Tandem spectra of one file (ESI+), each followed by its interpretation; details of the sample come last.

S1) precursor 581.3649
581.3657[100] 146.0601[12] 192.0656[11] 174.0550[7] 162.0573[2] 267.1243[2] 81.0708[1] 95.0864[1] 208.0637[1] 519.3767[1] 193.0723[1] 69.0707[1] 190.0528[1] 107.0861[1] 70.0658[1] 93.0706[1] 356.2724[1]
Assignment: Tentative composition C30H54NaO9+. Another ion of the same compound would help confirm this. tR 4.9 min.

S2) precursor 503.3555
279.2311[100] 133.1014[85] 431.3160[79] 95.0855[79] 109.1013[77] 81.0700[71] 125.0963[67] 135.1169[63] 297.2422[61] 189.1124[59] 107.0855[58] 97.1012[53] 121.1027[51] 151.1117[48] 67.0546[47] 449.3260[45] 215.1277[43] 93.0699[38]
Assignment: Ion C27H51O8+, likely [M+H]+ of C27H50O8; structure open. tR 5.0 min.
Peak assignments: 67.0546 C5H7+; 81.0700 C6H9+; 93.0699 C7H9+; 95.0855 C7H11+; 97.1012 C7H13+; 107.0855 C8H11+; 109.1013 C8H13+; 125.0963 C8H13O+; 133.1014 C10H13+; 135.1169 C10H15+; 151.1117 C10H15O+; 189.1124 C9H17O4+; 215.1277 C11H19O4+; 279.2311 C18H31O2+; 297.2422 C18H33O3+; 431.3160 C27H43O4+ (loss of H8O4); 449.3260 C27H45O5+ (loss of 3 H2O)

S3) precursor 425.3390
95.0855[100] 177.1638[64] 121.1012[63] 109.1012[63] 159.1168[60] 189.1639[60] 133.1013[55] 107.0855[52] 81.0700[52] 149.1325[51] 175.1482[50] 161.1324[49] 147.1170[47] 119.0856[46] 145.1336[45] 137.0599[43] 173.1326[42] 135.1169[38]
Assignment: Ranked ion formulas (unconfirmed): C24H45N2O4+ (100% of fragment height). Low-mass fragments fit 159.1168 C12H15+, 149.1325 C11H17+, 147.1170 C11H15+, 135.1169 C10H15+, 133.1013 C10H13+, 119.0856 C9H11+, 109.1012 C8H13+, 107.0855 C8H11+, 95.0855 C7H11+, 81.0700 C6H9+. tR 5.0 min.

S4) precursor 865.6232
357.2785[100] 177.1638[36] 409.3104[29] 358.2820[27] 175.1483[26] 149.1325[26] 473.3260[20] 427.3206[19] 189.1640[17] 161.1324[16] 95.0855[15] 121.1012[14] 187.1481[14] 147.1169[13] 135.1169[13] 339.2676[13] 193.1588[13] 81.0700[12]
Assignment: Tentatively the lipid CAR 18:3 (C25H43NO4, [2M+Na]+). Another ion of the same compound would help confirm this. tR 5.0 min.
Peak assignments: 81.0700 C6H9+; 95.0855 C7H11+; 135.1169 C10H15+; 147.1169 C11H15+; 149.1325 C11H17+; 161.1324 C12H17+; 175.1483 C13H19+; 177.1638 C13H21+; 187.1481 C14H19+; 189.1640 C14H21+; 193.1588 C13H21O+

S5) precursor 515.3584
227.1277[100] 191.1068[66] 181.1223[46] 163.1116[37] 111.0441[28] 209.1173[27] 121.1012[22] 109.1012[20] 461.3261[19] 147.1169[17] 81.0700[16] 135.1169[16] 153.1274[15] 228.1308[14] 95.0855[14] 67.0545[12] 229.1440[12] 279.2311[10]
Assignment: Ranked ion formulas (unconfirmed): C28H51O8+ (93% of fragment height). Losses from the precursor: 3 H2O to 461.3261. Low-mass fragments fit 147.1169 C11H15+, 135.1169 C10H15+, 109.1012 C8H13+, 95.0855 C7H11+, 81.0700 C6H9+, 67.0545 C5H7+. tR 5.1 min.

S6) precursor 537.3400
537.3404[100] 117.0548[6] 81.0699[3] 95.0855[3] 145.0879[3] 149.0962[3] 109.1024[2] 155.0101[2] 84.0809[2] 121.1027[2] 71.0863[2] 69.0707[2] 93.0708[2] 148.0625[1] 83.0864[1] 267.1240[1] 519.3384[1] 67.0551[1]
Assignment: Low-mass fragments fit 117.0548 C5H9O3+, 109.1024 C8H13+, 95.0855 C7H11+, 93.0708 C7H9+, 84.0809 C5H10N+, 83.0864 C6H11+, 81.0699 C6H9+, 71.0863 C5H11+, 69.0707 C5H9+, 67.0551 C5H7+. Commonly read as 84.0809 (lysine or pipecolate immonium), though other structures fit. tR 5.1 min.

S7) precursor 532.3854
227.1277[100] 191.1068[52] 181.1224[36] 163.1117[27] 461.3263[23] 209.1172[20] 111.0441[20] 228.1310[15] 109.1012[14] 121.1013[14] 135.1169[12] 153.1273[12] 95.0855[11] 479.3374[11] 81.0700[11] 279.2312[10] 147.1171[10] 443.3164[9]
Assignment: Low-mass fragments fit 147.1171 C11H15+, 135.1169 C10H15+, 109.1012 C8H13+, 95.0855 C7H11+, 81.0700 C6H9+. tR 5.1 min.

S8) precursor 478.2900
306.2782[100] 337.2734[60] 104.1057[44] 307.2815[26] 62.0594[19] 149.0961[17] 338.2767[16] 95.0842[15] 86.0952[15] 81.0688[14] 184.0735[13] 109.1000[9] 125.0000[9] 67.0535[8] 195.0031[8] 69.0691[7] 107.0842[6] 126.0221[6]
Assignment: Tentative composition C23H45NO7P+. tR 5.1 min.
Peak assignments: 62.0594 C2H8NO+; 67.0535 C5H7+; 69.0691 C5H9+; 81.0688 C6H9+; 86.0952 C5H12N+; 95.0842 C7H11+; 104.1057 C5H14NO+; 107.0842 C8H11+; 109.1000 C8H13+; 125.0000 C2H6O4P+; 149.0961 C10H13O+; 184.0735 C5H15NO4P+; 306.2782 C20H36NO+; 337.2734 C21H37O3+

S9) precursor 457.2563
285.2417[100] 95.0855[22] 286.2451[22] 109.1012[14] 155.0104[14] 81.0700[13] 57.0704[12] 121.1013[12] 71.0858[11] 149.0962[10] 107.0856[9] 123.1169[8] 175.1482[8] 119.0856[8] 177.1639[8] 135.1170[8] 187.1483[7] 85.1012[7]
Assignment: Tentatively the lipid LPG 14:0 (C20H41O9P, [M+H]+). tR 5.1 min.
Peak assignments: 57.0704 C4H9+; 71.0858 C5H11+; 81.0700 C6H9+; 85.1012 C6H13+; 95.0855 C7H11+; 107.0856 C8H11+; 109.1012 C8H13+; 119.0856 C9H11+; 123.1169 C9H15+; 135.1170 C10H15+; 149.0962 C10H13O+; 155.0104 C3H8O5P+; 175.1482 C13H19+; 177.1639 C13H21+; 187.1483 C14H19+; 285.2417 C17H33O3+

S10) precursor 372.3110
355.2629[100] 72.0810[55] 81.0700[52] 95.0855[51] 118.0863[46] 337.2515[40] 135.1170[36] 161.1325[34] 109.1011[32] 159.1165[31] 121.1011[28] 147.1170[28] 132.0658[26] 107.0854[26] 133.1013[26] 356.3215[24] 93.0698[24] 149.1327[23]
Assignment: The ion is C21H42NO4+. tR 5.1 min.
Peak assignments: 81.0700 C6H9+; 93.0698 C7H9+; 95.0855 C7H11+; 107.0854 C8H11+; 109.1011 C8H13+; 133.1013 C10H13+; 135.1170 C10H15+; 147.1170 C11H15+; 149.1327 C11H17+; 159.1165 C12H15+; 161.1325 C12H17+

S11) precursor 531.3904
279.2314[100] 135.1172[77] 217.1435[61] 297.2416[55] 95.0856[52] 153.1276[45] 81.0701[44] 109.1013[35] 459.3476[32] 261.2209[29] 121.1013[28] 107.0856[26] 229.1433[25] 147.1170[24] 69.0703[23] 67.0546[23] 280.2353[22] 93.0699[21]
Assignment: Ion C29H55O8+, likely [M+H]+ of C29H54O8; structure open. tR 5.2 min.
Peak assignments: 67.0546 C5H7+; 69.0703 C5H9+; 81.0701 C6H9+; 93.0699 C7H9+; 95.0856 C7H11+; 107.0856 C8H11+; 109.1013 C8H13+; 135.1172 C10H15+; 147.1170 C11H15+; 153.1276 C10H17O+; 217.1435 C11H21O4+; 229.1433 C12H21O4+; 261.2209 C18H29O+; 279.2314 C18H31O2+; 297.2416 C18H33O3+; 459.3476 C29H47O4+ (loss of H8O4)

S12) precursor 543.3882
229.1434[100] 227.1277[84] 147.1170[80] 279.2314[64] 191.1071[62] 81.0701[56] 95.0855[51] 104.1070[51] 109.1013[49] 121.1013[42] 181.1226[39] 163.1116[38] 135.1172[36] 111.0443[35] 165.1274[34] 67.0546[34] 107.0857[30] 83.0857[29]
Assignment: Low-mass fragments fit 147.1170 C11H15+, 135.1172 C10H15+, 109.1013 C8H13+, 107.0857 C8H11+, 104.1070 C5H14NO+, 95.0855 C7H11+, 83.0857 C6H11+, 81.0701 C6H9+, 67.0546 C5H7+. Commonly read as 104.1070 (choline), though other structures fit. tR 5.2 min.

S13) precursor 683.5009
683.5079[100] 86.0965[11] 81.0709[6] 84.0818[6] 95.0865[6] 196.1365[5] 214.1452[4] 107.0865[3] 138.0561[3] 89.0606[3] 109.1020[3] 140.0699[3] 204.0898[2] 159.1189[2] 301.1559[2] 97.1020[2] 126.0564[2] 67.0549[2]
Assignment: Low-mass fragments fit 138.0561 C7H8NO2+, 126.0564 C6H8NO2+, 109.1020 C8H13+, 107.0865 C8H11+, 97.1020 C7H13+, 95.0865 C7H11+, 89.0606 C4H9O2+, 86.0965 C5H12N+, 84.0818 C5H10N+, 81.0709 C6H9+, 67.0549 C5H7+. Commonly read as 89.0606 (polyethylene glycol unit), 86.0965 (leucine or isoleucine immonium), 84.0818 (lysine or pipecolate immonium), though other structures fit. tR 5.3 min.

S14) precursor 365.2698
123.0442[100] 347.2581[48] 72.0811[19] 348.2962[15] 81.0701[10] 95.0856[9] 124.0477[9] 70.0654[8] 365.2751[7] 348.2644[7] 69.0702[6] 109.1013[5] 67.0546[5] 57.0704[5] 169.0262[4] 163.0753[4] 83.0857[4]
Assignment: Ion C22H37O4+, likely [M+H]+ of C22H36O4; structure open. tR 5.3 min.
Peak assignments: 57.0704 C4H9+; 67.0546 C5H7+; 69.0702 C5H9+; 81.0701 C6H9+; 83.0857 C6H11+; 95.0856 C7H11+; 109.1013 C8H13+; 123.0442 C7H7O2+; 163.0753 C10H11O2+; 347.2581 C22H35O3+ (loss of H2O)

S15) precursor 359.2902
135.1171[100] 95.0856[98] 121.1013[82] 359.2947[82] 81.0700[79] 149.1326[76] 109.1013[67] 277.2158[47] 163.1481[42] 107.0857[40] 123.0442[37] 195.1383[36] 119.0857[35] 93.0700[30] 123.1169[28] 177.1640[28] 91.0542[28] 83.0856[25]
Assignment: Tentatively Lithocholic acid, CC(CCC(=O)O)C1CCC2C3CCC4CC(O)CCC4(C)C3CCC12C (C24H40O3, [M+H-H2O]+). Class: Steroids and steroid derivatives. tR 5.4 min.
Candidates for C24H40O3 [M+H-H2O]+, with the chance of each: Lithocholic acid, CC(CCC(=O)O)C1CCC2C3CCC4CC(O)CCC4(C)C3CCC12C 0.60; CC(CCC(=O)O)C1CCC2C3CCC4CCCC(O)C4(C)C3CCC12C 0.04; 7alpha-Hydroxy-5beta-cholan-24-oic Acid, CC(CCC(=O)O)C1CCC2C3C(O)CC4CCCCC4(C)C3CCC12C 0.03; not listed 0.33
Peak assignments: 81.0700 C6H9+; 83.0856 C6H11+; 91.0542 C7H7+; 93.0700 C7H9+; 95.0856 C7H11+; 107.0857 C8H11+; 109.1013 C8H13+; 119.0857 C9H11+; 123.0442 C7H7O2+; 123.1169 C9H15+; 135.1171 C10H15+; 149.1326 C11H17+; 163.1481 C12H19+; 177.1640 C13H21+; 195.1383 C12H19O2+; 277.2158 C18H29O2+ (loss of C6H10); 359.2947 C24H39O2+ precursor

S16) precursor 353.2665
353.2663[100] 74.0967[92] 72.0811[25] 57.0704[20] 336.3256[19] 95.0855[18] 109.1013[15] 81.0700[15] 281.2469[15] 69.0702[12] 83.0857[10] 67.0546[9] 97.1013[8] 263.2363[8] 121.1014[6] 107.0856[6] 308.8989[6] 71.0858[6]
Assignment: Low-mass fragments fit 109.1013 C8H13+, 107.0856 C8H11+, 97.1013 C7H13+, 95.0855 C7H11+, 83.0857 C6H11+, 81.0700 C6H9+, 74.0967 C4H12N+, 72.0811 C4H10N+, 71.0858 C5H11+, 69.0702 C5H9+, 67.0546 C5H7+, 57.0704 C4H9+. tR 5.4 min.

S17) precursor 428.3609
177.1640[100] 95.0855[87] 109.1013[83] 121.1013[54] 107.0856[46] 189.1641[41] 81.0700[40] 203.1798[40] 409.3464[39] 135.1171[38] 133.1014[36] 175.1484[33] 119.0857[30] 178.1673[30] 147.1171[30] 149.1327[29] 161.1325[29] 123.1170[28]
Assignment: The ion is C29H47O2+. What was isolated is the M+1 isotope of that ion. tR 5.6 min.

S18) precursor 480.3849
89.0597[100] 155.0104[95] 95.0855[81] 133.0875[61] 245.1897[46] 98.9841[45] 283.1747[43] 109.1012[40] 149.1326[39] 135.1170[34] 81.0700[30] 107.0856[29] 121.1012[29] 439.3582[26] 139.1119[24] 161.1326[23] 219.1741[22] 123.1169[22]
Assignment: Tentative composition C32H50NO2+. tR 5.6 min.
Peak assignments: 81.0700 C6H9+; 95.0855 C7H11+; 107.0856 C8H11+; 109.1012 C8H13+; 123.1169 C9H15+; 135.1170 C10H15+; 139.1119 C9H15O+; 149.1326 C11H17+; 161.1326 C12H17+; 219.1741 C15H23O+; 245.1897 C17H25O+; 439.3582 C30H47O2+ (loss of C2H3N)

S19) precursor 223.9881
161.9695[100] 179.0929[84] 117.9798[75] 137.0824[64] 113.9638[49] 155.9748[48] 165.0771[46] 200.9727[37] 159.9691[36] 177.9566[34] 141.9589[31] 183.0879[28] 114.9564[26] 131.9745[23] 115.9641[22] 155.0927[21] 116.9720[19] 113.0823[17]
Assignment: Reads as inorganic or metal-containing ion. tR 6.0 min.

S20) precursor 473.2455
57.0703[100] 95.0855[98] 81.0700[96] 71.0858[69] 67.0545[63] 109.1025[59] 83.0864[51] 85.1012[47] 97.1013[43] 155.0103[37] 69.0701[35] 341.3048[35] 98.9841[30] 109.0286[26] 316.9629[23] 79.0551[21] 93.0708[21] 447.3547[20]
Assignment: Ranked ion formulas (unconfirmed): C27H38O5P+ (85% of fragment height). Low-mass fragments fit 109.1025 C8H13+, 97.1013 C7H13+, 95.0855 C7H11+, 93.0708 C7H9+, 85.1012 C6H13+, 83.0864 C6H11+, 81.0700 C6H9+, 79.0551 C6H7+, 71.0858 C5H11+, 69.0701 C5H9+, 67.0545 C5H7+, 57.0703 C4H9+. tR 7.8 min.

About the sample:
Organism: Mus musculus
Acquired on: Q-Exactive
Preparation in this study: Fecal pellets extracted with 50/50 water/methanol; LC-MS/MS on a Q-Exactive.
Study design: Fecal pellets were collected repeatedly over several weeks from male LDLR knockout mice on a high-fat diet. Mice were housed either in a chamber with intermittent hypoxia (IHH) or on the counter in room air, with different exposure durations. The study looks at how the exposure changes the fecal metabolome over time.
Material: feces
Cage: 6
Time: collection 1
Latitude and longitude as deposited: 32.84 N, 117.26 W
Setting: In chamber
Treatment: intermittent hypoxia (IHH)
Genotype: LDLR knockout
Extract: 50/50 water/methanol
Dose: 6 weeks
Medium: high-fat diet
Data set: Mouse Fecal Metabolites
